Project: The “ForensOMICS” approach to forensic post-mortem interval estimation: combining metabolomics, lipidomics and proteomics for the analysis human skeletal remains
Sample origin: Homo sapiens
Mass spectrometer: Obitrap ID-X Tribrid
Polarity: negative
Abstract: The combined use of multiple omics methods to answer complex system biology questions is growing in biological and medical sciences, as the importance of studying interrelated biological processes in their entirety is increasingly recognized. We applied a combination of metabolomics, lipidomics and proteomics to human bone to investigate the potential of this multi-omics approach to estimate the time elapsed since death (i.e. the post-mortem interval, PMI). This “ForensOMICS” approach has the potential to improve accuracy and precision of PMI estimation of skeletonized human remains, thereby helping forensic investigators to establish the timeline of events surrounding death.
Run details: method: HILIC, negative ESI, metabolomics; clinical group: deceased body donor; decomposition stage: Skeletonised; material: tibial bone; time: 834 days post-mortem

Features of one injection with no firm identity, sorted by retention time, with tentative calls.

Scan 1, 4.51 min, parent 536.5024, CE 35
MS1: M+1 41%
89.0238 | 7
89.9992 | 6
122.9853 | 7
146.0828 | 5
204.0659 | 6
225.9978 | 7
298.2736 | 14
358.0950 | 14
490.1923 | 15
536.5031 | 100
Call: Likely formula C34H67NO3 ([M-H]-, ion C34H66NO3-).

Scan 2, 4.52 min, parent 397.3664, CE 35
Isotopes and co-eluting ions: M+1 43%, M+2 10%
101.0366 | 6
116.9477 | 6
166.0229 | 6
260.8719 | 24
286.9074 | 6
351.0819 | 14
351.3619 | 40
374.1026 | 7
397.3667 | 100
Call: Tentative composition C25H49O3-.

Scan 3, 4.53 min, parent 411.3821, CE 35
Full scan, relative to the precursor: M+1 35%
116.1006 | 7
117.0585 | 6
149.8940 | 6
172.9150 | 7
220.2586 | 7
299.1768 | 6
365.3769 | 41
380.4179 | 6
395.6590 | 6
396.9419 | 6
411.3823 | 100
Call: The ion is C26H51O3-. A better scan would help confirm this.

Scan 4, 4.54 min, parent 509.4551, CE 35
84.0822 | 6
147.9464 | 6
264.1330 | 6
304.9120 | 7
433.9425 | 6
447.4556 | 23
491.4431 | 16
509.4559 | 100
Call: Likely formula C32H62O4 ([M-H]-, ion C32H61O4-). Likely class: Fatty Acyls. A better scan would help confirm this. The spectrum may be mixed.
Fragment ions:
  509.4559 = C32H61O4- precursor
  491.4431 = C32H59O3-
  447.4556 = C31H59O-

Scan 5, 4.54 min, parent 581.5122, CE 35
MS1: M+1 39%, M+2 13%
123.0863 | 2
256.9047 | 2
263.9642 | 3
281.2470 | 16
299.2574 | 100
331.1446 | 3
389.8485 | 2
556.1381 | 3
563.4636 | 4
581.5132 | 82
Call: Tentative composition C36H69O5-.
Ranked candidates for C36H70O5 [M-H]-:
  0.10 12-(12-hydroxyoctadecanoyloxy)octadecanoic acid, CCCCCCC(O)CCCCCCCCCCC(=O)OC(CCCCCC)CCCCCCCCCCC(=O)O
  0.09 12-(7-hydroxyoctadecanoyloxy)octadecanoic acid, CCCCCCCCCCCC(O)CCCCCC(=O)OC(CCCCCC)CCCCCCCCCCC(=O)O
  0.08 2-(12-hydroxyoctadecanoyloxy)octadecanoic acid, CCCCCCCCCCCCCCCCC(OC(=O)CCCCCCCCCCC(O)CCCCCC)C(=O)O
  0.03 4-(12-hydroxyoctadecanoyloxy)octadecanoic acid, CCCCCCCCCCCCCCC(CCC(=O)O)OC(=O)CCCCCCCCCCC(O)CCCCCC
  0.70 something else
Fragment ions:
  581.5132 = C36H69O5- precursor
  299.2574 = C18H35O3-
  281.2470 = C18H33O2-

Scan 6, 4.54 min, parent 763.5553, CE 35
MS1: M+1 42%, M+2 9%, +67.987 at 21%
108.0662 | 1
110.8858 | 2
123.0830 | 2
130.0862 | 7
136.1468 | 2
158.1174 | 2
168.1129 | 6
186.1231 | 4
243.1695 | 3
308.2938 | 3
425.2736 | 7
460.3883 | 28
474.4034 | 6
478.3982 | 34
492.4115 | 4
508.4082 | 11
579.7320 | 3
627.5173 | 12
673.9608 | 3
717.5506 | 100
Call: Tentative composition C42H75N4O8-.
Fragment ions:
  717.5506 = C41H73N4O6-
  508.4082 = C29H54N3O4-
  478.3982 = C28H52N3O3-
  474.4034 = C29H52N3O2-
  460.3883 = C28H50N3O2-
  425.2736 = C21H37N4O5-
  186.1231 = C8H16N3O2-
  168.1129 = C8H14N3O-
  130.0862 = C6H12NO2-

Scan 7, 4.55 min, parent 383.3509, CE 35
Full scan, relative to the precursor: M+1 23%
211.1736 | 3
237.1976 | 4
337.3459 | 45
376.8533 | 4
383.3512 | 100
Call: Tentative composition C24H47O3-.
Fragment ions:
  383.3512 = C24H47O3- precursor
  337.3459 = C23H45O-

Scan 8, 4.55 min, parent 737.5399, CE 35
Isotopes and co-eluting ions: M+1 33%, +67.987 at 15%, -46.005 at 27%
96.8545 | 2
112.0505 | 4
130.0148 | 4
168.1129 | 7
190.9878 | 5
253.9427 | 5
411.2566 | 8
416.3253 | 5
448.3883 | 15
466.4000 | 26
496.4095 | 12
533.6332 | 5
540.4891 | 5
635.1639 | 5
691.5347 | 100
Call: Tentative composition C40H73N4O8-.
Fragment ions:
  691.5347 = C39H71N4O6-
  540.4891 = C35H62N3O-
  448.3883 = C27H50N3O2-
  416.3253 = C25H42N3O2-
  168.1129 = C8H14N3O-

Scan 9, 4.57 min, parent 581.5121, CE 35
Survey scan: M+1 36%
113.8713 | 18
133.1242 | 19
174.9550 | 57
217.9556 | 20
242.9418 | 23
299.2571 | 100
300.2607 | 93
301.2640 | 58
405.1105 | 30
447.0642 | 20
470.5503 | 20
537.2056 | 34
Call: Tentative composition C36H69O5-. Much of the strong signal is not assigned to this ion.

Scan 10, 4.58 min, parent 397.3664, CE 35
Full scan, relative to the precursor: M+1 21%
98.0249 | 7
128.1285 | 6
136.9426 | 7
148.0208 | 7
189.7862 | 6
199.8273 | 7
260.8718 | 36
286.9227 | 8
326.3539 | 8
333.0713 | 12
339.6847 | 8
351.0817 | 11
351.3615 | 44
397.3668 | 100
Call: Tentative composition C25H49O3-.

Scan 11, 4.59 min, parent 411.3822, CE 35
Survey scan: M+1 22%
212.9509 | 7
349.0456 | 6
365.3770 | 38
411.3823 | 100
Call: Tentative composition C26H51O3-. Likely class: Fatty Acyls.
Fragment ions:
  411.3823 = C26H51O3- precursor
  365.3770 = C25H49O-

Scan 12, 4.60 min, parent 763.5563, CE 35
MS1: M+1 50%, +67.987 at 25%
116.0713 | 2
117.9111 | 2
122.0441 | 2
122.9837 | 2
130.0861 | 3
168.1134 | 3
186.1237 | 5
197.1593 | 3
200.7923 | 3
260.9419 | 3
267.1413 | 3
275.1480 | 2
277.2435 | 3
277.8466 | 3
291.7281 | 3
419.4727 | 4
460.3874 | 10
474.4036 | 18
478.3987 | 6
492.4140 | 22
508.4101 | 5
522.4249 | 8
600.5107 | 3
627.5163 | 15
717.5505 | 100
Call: Tentative composition C40H80N2O9P-. A better scan would help confirm this.
Fragment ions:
  717.5505 = C39H78N2O7P-
  522.4249 = C28H61NO5P-
  508.4101 = C27H59NO5P-
  492.4140 = C27H59NO4P-
  478.3987 = C26H57NO4P-
  474.4036 = C27H57NO3P-
  460.3874 = C26H55NO3P-

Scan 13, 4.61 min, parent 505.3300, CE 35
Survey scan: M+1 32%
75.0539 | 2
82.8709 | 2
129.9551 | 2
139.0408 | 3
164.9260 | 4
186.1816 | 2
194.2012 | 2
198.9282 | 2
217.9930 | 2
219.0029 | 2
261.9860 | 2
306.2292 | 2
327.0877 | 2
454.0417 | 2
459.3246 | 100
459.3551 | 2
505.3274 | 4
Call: The ion is C33H45O4-. A better scan would help confirm this.
Fragment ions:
  505.3274 = C33H45O4- precursor
  459.3246 = C32H43O2-

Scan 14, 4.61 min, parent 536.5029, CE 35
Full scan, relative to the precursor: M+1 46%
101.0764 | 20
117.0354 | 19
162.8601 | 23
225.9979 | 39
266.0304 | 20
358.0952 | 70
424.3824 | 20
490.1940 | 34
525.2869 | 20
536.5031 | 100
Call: Tentative composition C34H66NO3-. A better scan would help confirm this. Much of the strong signal is not assigned to this ion.

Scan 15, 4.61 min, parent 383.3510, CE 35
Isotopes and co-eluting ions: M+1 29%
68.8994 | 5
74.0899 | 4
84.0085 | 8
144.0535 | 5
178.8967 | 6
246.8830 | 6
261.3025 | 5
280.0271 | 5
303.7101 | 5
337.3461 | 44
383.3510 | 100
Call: The ion is C24H47O3-. Likely class: Fatty Acyls. A better scan would help confirm this.
Fragment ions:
  383.3510 = C24H47O3- precursor
  337.3461 = C23H45O-

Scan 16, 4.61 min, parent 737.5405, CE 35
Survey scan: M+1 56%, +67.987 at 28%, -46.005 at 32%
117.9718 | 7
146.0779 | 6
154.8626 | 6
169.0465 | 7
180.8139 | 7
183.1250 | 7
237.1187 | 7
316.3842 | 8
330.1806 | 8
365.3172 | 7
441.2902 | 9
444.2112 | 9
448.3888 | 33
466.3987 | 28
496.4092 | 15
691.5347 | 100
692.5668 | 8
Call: Tentative composition C40H73N4O8-.
Fragment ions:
  691.5347 = C39H71N4O6-
  466.3987 = C27H52N3O3-
  448.3888 = C27H50N3O2-
  441.2902 = C18H41N4O8-
  330.1806 = C18H24N3O3-
  237.1187 = C7H17N4O5-
  183.1250 = C8H15N4O-
  169.0465 = C3H9N2O6-
